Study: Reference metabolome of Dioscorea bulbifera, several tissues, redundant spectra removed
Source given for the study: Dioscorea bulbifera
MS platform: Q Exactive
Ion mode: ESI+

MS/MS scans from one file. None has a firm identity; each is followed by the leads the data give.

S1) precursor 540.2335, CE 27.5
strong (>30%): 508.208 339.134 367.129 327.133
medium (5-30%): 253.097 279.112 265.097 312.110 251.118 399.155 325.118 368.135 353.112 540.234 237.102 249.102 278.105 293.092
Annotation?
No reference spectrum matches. Tentative formulas, best first: C28H34N3O8+ 0.25. Mass differences fit CH4O to 508.208.

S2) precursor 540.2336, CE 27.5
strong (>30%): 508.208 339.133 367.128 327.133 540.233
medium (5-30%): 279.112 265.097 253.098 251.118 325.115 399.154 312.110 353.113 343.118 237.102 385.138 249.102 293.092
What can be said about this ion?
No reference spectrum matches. Tentative formulas, best first: C28H34N3O8+ 0.18. Mass differences fit CH4O to 508.208.

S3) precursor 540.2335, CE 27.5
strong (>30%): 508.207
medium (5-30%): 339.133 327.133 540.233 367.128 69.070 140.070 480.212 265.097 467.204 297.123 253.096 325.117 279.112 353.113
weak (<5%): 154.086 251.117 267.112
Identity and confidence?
Ion C28H34N3O8+, likely [M+H]+ of C28H33N3O8; structure open.
Peak formulas, by exact mass: 540.233 precursor; 508.207 C27H30N3O7+ (loss of CH4O); 480.212 C26H30N3O6+ (loss of C2H4O2); 367.128 C20H19N2O5+ (loss of C8H15NO3); 353.113 C19H17N2O5+ (loss of C9H17NO3); 339.133 C19H19N2O4+; 327.133 C18H19N2O4+; 325.117 C18H17N2O4+; 297.123 C17H17N2O3+; 279.112 C17H15N2O2+; 267.112 C16H15N2O2+; 265.097 C16H13N2O2+; 253.096 C15H13N2O2+; 251.117 C16H15N2O+; 154.086 C8H12NO2+; 140.070 C7H10NO2+; 69.070 C5H9+

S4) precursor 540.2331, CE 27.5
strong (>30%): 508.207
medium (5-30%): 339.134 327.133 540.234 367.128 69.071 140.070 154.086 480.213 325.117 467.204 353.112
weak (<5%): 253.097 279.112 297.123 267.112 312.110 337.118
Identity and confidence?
Ion C28H34N3O8+, likely [M+H]+ of C28H33N3O8; structure open.
Peak formulas, by exact mass: 540.234 precursor; 508.207 C27H30N3O7+ (loss of CH4O); 480.213 C26H30N3O6+ (loss of C2H4O2); 367.128 C20H19N2O5+ (loss of C8H15NO3); 353.112 C19H17N2O5+ (loss of C9H17NO3); 339.134 C19H19N2O4+; 327.133 C18H19N2O4+; 325.117 C18H17N2O4+; 297.123 C17H17N2O3+; 279.112 C17H15N2O2+; 267.112 C16H15N2O2+; 253.097 C15H13N2O2+; 154.086 C8H12NO2+; 140.070 C7H10NO2+; 69.071 C5H9+

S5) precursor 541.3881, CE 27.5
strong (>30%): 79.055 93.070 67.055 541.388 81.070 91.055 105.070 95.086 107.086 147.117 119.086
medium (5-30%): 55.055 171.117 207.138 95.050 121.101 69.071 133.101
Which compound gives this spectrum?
Tentative composition C34H53O5+.
Peak formulas, by exact mass: 541.388 precursor; 207.138 C13H19O2+; 171.117 C13H15+; 147.117 C11H15+; 133.101 C10H13+; 121.101 C9H13+; 119.086 C9H11+; 107.086 C8H11+; 105.070 C8H9+; 95.086 C7H11+; 95.050 C6H7O+; 93.070 C7H9+; 91.055 C7H7+; 81.070 C6H9+; 79.055 C6H7+; 69.071 C5H9+; 67.055 C5H7+; 55.055 C4H7+

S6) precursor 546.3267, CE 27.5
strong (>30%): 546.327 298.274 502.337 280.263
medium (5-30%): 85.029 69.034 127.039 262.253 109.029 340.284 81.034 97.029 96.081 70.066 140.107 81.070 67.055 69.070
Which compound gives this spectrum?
Ion C27H48NO10+, likely [M+H]+ of C27H47NO10; structure open.
Peak formulas, by exact mass: 546.327 precursor; 502.337 C26H48NO8+ (loss of CO2); 340.284 C20H38NO3+; 298.274 C18H36NO2+; 280.263 C18H34NO+; 262.253 C18H32N+; 140.107 C8H14NO+; 127.039 C6H7O3+; 109.029 C6H5O2+; 97.029 C5H5O2+; 96.081 C6H10N+; 85.029 C4H5O2+; 81.070 C6H9+; 81.034 C5H5O+; 70.066 C4H8N+; 69.070 C5H9+; 69.034 C4H5O+; 67.055 C5H7+

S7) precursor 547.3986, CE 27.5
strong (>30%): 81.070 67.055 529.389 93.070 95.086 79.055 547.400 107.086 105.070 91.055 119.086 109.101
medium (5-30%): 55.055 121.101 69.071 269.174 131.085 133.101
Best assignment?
Tentative composition C33H55O6+.
Peak formulas, by exact mass: 547.400 precursor; 529.389 C33H53O5+ (loss of H2O); 269.174 C15H25O4+; 133.101 C10H13+; 131.085 C10H11+; 121.101 C9H13+; 119.086 C9H11+; 109.101 C8H13+; 107.086 C8H11+; 105.070 C8H9+; 95.086 C7H11+; 93.070 C7H9+; 91.055 C7H7+; 81.070 C6H9+; 79.055 C6H7+; 69.071 C5H9+; 67.055 C5H7+; 55.055 C4H7+

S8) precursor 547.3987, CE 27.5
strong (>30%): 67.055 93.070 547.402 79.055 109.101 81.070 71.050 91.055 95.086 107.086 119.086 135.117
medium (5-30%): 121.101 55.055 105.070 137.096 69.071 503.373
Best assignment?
Tentative composition C33H55O6+.
Peak formulas, by exact mass: 547.402 precursor; 503.373 C31H51O5+ (loss of C2H4O); 137.096 C9H13O+; 135.117 C10H15+; 121.101 C9H13+; 119.086 C9H11+; 109.101 C8H13+; 107.086 C8H11+; 105.070 C8H9+; 95.086 C7H11+; 93.070 C7H9+; 91.055 C7H7+; 81.070 C6H9+; 79.055 C6H7+; 71.050 C4H7O+; 69.071 C5H9+; 67.055 C5H7+; 55.055 C4H7+

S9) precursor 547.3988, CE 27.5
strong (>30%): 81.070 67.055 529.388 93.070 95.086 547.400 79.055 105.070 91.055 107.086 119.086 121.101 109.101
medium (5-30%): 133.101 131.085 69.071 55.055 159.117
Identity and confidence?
Tentative composition C33H55O6+.
Peak formulas, by exact mass: 547.400 precursor; 529.388 C33H53O5+ (loss of H2O); 159.117 C12H15+; 133.101 C10H13+; 131.085 C10H11+; 121.101 C9H13+; 119.086 C9H11+; 109.101 C8H13+; 107.086 C8H11+; 105.070 C8H9+; 95.086 C7H11+; 93.070 C7H9+; 91.055 C7H7+; 81.070 C6H9+; 79.055 C6H7+; 69.071 C5H9+; 67.055 C5H7+; 55.055 C4H7+

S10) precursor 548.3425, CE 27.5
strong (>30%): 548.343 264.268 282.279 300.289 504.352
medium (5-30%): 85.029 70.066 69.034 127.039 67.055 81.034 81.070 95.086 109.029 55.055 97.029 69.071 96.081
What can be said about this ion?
Ion C27H50NO10+, likely [M+H]+ of C27H49NO10; structure open.
Peak formulas, by exact mass: 548.343 precursor; 504.352 C26H50NO8+ (loss of CO2); 300.289 C18H38NO2+; 282.279 C18H36NO+; 264.268 C18H34N+; 127.039 C6H7O3+; 109.029 C6H5O2+; 97.029 C5H5O2+; 96.081 C6H10N+; 95.086 C7H11+; 85.029 C4H5O2+; 81.070 C6H9+; 81.034 C5H5O+; 70.066 C4H8N+; 69.071 C5H9+; 69.034 C4H5O+; 67.055 C5H7+; 55.055 C4H7+

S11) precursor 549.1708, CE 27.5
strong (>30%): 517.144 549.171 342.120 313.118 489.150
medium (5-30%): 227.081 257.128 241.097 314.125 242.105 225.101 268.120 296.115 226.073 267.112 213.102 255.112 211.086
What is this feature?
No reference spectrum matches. Tentative formulas, best first: C25H29N2O12+ 0.83. If C25H29N2O12+: fragment formulas: 517.144 C24H25N2O11+, 489.150 C23H25N2O10+, 313.118 C17H17N2O4+, 267.112 C16H15N2O2+, 257.128 C15H17N2O2+, 255.112 C15H15N2O2+, 241.097 C14H13N2O2+, 227.081 C13H11N2O2+, 225.101 C14H13N2O+, 213.102 C13H13N2O+, 211.086 C13H11N2O+. Mass differences fit CH4O to 517.144, C2H4O2 to 489.150.

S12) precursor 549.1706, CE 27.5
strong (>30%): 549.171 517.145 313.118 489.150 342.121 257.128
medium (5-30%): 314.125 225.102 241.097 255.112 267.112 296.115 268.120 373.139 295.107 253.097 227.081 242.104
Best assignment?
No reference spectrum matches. Tentative formulas, best first: C25H29N2O12+ 0.83. If C25H29N2O12+: fragments: 517.145 C24H25N2O11+, 489.150 C23H25N2O10+, 373.139 C19H21N2O6+, 313.118 C17H17N2O4+, 295.107 C17H15N2O3+, 267.112 C16H15N2O2+, 257.128 C15H17N2O2+, 255.112 C15H15N2O2+, 253.097 C15H13N2O2+, 241.097 C14H13N2O2+, 227.081 C13H11N2O2+, 225.102 C14H13N2O+. Mass differences fit CH4O to 517.145, C2H4O2 to 489.150, C6H8O6 to 373.139.

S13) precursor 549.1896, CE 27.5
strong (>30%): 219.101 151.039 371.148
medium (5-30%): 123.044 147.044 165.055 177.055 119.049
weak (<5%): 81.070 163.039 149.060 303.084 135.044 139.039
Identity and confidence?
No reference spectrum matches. Tentative formulas, best first: C34H29O7+ 0.55; C26H33N2O9S+ 0.15. The first would be C34H28O7 as [M+H]+. If C34H29O7+: peaks explained: 219.101 C13H15O3+, 177.055 C10H9O3+, 165.055 C9H9O3+, 151.039 C8H7O3+, 147.044 C9H7O2+, 123.044 C7H7O2+, 119.049 C8H7O+.

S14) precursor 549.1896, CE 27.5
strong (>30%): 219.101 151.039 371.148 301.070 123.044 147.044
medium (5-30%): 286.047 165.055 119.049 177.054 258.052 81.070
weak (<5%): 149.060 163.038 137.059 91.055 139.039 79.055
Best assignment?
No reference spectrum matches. Tentative formulas, best first: C34H29O7+ 0.62; C26H33N2O9S+ 0.18. The first would be C34H28O7 as [M+H]+. If C34H29O7+: fragment formulas: 301.070 C16H13O6+, 219.101 C13H15O3+, 177.054 C10H9O3+, 165.055 C9H9O3+, 151.039 C8H7O3+, 149.060 C9H9O2+, 147.044 C9H7O2+, 123.044 C7H7O2+, 119.049 C8H7O+, 81.070 C6H9+.

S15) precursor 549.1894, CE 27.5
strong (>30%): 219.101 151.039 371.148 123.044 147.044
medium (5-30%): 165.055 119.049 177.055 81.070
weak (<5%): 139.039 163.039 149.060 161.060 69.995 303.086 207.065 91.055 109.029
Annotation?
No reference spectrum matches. Tentative formulas, best first: C34H29O7+ 0.58. The first would be C34H28O7 as [M+H]+. If C34H29O7+: fragment formulas: 303.086 C16H15O6+, 219.101 C13H15O3+, 177.055 C10H9O3+, 165.055 C9H9O3+, 163.039 C9H7O3+, 161.060 C10H9O2+, 151.039 C8H7O3+, 149.060 C9H9O2+, 147.044 C9H7O2+, 139.039 C7H7O3+, 123.044 C7H7O2+, 119.049 C8H7O+, 81.070 C6H9+.

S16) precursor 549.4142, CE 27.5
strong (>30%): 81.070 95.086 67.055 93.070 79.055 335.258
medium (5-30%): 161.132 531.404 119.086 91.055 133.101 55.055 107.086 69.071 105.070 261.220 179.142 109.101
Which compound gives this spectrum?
Tentative composition C33H57O6+.
Peak formulas, by exact mass: 531.404 C33H55O5+ (loss of H2O); 335.258 C21H35O3+; 261.220 C18H29O+; 179.142 C12H19O+; 161.132 C12H17+; 133.101 C10H13+; 119.086 C9H11+; 109.101 C8H13+; 107.086 C8H11+; 105.070 C8H9+; 95.086 C7H11+; 93.070 C7H9+; 91.055 C7H7+; 81.070 C6H9+; 79.055 C6H7+; 69.071 C5H9+; 67.055 C5H7+; 55.055 C4H7+

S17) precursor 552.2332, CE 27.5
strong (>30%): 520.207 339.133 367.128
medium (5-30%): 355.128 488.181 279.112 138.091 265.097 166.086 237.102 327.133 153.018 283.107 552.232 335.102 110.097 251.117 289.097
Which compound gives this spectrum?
Ion C29H34N3O8+, likely [M+H]+ of C29H33N3O8; structure open.
Peak formulas, by exact mass: 552.232 precursor; 520.207 C28H30N3O7+ (loss of CH4O); 488.181 C27H26N3O6+ (loss of C2H8O2); 367.128 C20H19N2O5+ (loss of C9H15NO3); 355.128 C19H19N2O5+ (loss of C10H15NO3); 339.133 C19H19N2O4+; 335.102 C19H15N2O4+; 327.133 C18H19N2O4+; 289.097 C18H13N2O2+; 283.107 C16H15N2O3+; 279.112 C17H15N2O2+; 265.097 C16H13N2O2+; 251.117 C16H15N2O+; 237.102 C15H13N2O+; 166.086 C9H12NO2+; 153.018 C7H5O4+; 138.091 C8H12NO+; 110.097 C7H12N+

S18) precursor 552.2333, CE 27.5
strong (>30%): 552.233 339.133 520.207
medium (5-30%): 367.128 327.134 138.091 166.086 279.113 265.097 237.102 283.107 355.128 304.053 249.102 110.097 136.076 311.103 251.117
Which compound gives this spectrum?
Ion C29H34N3O8+, likely [M+H]+ of C29H33N3O8; structure open.
Peak formulas, by exact mass: 552.233 precursor; 520.207 C28H30N3O7+ (loss of CH4O); 367.128 C20H19N2O5+ (loss of C9H15NO3); 355.128 C19H19N2O5+ (loss of C10H15NO3); 339.133 C19H19N2O4+; 327.134 C18H19N2O4+; 311.103 C17H15N2O4+; 283.107 C16H15N2O3+; 279.113 C17H15N2O2+; 265.097 C16H13N2O2+; 251.117 C16H15N2O+; 249.102 C16H13N2O+; 237.102 C15H13N2O+; 166.086 C9H12NO2+; 138.091 C8H12NO+; 136.076 C8H10NO+; 110.097 C7H12N+

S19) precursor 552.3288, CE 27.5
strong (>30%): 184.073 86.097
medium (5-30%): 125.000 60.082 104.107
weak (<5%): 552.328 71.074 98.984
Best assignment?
Tentatively the lipid LPC 18:2;O2 (C26H50NO9P, [M+H]+).
Peak formulas, by exact mass: 552.328 precursor; 184.073 C5H15NO4P+; 125.000 C2H6O4P+; 104.107 C5H14NO+; 86.097 C5H12N+; 60.082 C3H10N+

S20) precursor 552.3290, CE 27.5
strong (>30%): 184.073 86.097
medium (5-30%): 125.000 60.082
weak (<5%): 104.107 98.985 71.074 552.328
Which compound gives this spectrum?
Tentatively the lipid PC 18:1;O (C26H50NO9P, [M+H]+).
Peak formulas, by exact mass: 552.328 precursor; 184.073 C5H15NO4P+; 125.000 C2H6O4P+; 104.107 C5H14NO+; 86.097 C5H12N+; 60.082 C3H10N+

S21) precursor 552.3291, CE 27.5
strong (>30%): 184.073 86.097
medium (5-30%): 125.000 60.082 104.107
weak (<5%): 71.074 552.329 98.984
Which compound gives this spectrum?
Tentatively the lipid LPC 18:2;O2 (C26H50NO9P, [M+H]+).
Peak formulas, by exact mass: 552.329 precursor; 184.073 C5H15NO4P+; 125.000 C2H6O4P+; 104.107 C5H14NO+; 86.097 C5H12N+; 60.082 C3H10N+

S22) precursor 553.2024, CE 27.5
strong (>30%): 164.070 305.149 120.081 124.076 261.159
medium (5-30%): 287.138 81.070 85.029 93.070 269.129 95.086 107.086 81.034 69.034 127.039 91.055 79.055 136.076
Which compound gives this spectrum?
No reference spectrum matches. Tentative formulas, best first: C25H33N2O12+ 0.42. By mass alone: 136.076 C8H10NO+, 127.039 C6H7O3+, 124.076 C7H10NO+, 120.081 C8H10N+, 107.086 C8H11+, 95.086 C7H11+, 93.070 C7H9+, 91.055 C7H7+, 85.029 C4H5O2+, 81.070 C6H9+, 81.034 C5H5O+, 79.055 C6H7+. Possible markers: 120.081 (phenylalanine immonium).

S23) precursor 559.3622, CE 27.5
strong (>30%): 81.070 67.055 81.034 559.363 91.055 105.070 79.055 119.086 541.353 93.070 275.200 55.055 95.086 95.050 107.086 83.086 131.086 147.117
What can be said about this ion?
Tentative composition C33H51O7+.
Peak formulas, by exact mass: 559.363 precursor; 541.353 C33H49O6+ (loss of H2O); 275.200 C18H27O2+; 147.117 C11H15+; 131.086 C10H11+; 119.086 C9H11+; 107.086 C8H11+; 105.070 C8H9+; 95.086 C7H11+; 95.050 C6H7O+; 93.070 C7H9+; 91.055 C7H7+; 83.086 C6H11+; 81.070 C6H9+; 81.034 C5H5O+; 79.055 C6H7+; 67.055 C5H7+; 55.055 C4H7+

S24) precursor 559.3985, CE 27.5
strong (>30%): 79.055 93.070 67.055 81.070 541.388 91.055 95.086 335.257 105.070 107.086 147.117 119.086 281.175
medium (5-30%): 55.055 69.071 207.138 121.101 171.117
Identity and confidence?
Tentative composition C34H55O6+.
Peak formulas, by exact mass: 541.388 C34H53O5+ (loss of H2O); 335.257 C21H35O3+; 281.175 C16H25O4+; 207.138 C13H19O2+; 171.117 C13H15+; 147.117 C11H15+; 121.101 C9H13+; 119.086 C9H11+; 107.086 C8H11+; 105.070 C8H9+; 95.086 C7H11+; 93.070 C7H9+; 91.055 C7H7+; 81.070 C6H9+; 79.055 C6H7+; 69.071 C5H9+; 67.055 C5H7+; 55.055 C4H7+

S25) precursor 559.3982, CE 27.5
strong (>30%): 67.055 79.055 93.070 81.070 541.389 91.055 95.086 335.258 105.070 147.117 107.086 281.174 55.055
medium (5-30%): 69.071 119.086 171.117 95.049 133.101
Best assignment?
Tentative composition C34H55O6+.
Peak formulas, by exact mass: 541.389 C34H53O5+ (loss of H2O); 335.258 C21H35O3+; 281.174 C16H25O4+; 171.117 C13H15+; 147.117 C11H15+; 133.101 C10H13+; 119.086 C9H11+; 107.086 C8H11+; 105.070 C8H9+; 95.086 C7H11+; 95.049 C6H7O+; 93.070 C7H9+; 91.055 C7H7+; 81.070 C6H9+; 79.055 C6H7+; 69.071 C5H9+; 67.055 C5H7+; 55.055 C4H7+
